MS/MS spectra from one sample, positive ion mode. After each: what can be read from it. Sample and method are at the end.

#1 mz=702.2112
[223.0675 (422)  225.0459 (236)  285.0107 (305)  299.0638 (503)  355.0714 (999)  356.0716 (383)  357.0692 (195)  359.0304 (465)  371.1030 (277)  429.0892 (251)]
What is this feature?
Reads as siloxane background ion. Confidence 0.95. Elutes at 482 s.

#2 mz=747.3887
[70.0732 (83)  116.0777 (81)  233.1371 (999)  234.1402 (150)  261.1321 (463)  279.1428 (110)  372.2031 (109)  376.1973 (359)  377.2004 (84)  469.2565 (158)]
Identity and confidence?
No annotation. Elutes at 241 s.

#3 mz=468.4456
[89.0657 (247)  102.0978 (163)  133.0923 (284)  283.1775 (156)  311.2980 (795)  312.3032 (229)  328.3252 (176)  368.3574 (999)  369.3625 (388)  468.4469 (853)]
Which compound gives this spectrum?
Ion formula probably C29H58NO3+. This spectrum alone may not be enough to confirm it. Elutes at 378 s.

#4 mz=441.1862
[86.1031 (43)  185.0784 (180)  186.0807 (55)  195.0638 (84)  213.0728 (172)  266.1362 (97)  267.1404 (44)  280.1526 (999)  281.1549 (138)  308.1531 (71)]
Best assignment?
No annotation. Elutes at 277 s.

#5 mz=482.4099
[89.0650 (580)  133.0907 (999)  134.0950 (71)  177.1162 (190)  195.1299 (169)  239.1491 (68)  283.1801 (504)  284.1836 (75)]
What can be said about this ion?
Ion formula C25H56NO7+; adduct and structure open. A better scan would help confirm this. Much of the strong signal is not assigned to this ion. Elutes at 396 s.

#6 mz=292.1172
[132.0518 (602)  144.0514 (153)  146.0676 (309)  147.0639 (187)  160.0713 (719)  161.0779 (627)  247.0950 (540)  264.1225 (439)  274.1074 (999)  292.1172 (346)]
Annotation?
Mass differences fit H2O to 274.1074, CO to 264.1225, CH3NO to 247.0950. Elutes at 236 s.

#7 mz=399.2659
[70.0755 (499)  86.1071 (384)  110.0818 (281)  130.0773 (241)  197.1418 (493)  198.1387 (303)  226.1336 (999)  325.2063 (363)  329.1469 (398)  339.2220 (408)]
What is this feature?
No annotation. Elutes at 214 s.

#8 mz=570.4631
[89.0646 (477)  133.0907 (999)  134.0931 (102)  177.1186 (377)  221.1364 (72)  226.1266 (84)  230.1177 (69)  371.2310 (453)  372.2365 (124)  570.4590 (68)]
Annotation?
Ion formula probably C29H64NO9+. A better scan would help confirm this. Much of the strong signal is not assigned to this ion. Elutes at 393 s.

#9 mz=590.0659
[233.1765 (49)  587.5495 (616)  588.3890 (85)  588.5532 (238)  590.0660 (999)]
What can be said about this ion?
Reads as inorganic or metal-containing ion. A better scan would help confirm this. Confidence 0.78. Elutes at 517 s.

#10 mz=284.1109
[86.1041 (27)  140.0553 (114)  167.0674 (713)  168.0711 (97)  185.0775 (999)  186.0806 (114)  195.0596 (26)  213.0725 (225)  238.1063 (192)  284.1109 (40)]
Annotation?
Mass differences fit CH2O2 to 238.1063. Ranked ion formulas (unconfirmed): C11H19NNaO6+ (76% of fragment height). Elutes at 273 s.

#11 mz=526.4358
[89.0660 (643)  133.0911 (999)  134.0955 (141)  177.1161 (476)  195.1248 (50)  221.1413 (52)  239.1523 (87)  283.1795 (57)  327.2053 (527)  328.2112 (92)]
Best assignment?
Ion formula probably C27H60NO8+. This spectrum alone may not be enough to confirm it. Much of the strong signal is not assigned to this ion. Elutes at 394 s.

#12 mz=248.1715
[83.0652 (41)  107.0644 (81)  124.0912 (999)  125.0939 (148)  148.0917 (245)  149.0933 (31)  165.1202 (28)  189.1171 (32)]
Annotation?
Ion formula probably C12H19N6+. What was isolated is the M+1 isotope of that ion. Elutes at 580 s.

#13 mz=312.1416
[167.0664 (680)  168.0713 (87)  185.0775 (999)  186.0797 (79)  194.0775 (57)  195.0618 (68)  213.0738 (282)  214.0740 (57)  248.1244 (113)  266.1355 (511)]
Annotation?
Mass differences fit CH2O2 to 266.1355, CH2O2 + H2O to 248.1244. Elutes at 304 s.

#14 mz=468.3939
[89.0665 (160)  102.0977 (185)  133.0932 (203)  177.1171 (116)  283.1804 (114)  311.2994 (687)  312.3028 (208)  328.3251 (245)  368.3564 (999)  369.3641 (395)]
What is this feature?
Ion formula probably C24H54NO7+. A better scan would help confirm this. Elutes at 379 s.

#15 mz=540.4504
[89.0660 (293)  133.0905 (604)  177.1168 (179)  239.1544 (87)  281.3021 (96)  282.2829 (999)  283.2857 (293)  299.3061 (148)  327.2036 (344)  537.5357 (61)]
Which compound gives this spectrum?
Ion formula probably C28H62NO8+. Much of the strong signal is not assigned to this ion. Elutes at 413 s.

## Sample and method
Organism or sample type: Staphylococcus aureus
MS platform: maXis
Preparation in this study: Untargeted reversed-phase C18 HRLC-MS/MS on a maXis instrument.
Method: RP-C18 untargeted LC-MS/MS, maXis
Medium: RPMI
Project: UCSD U01 iARM Set01 COM01 RPMI Metabolomics Untargeted RP-C18
Repository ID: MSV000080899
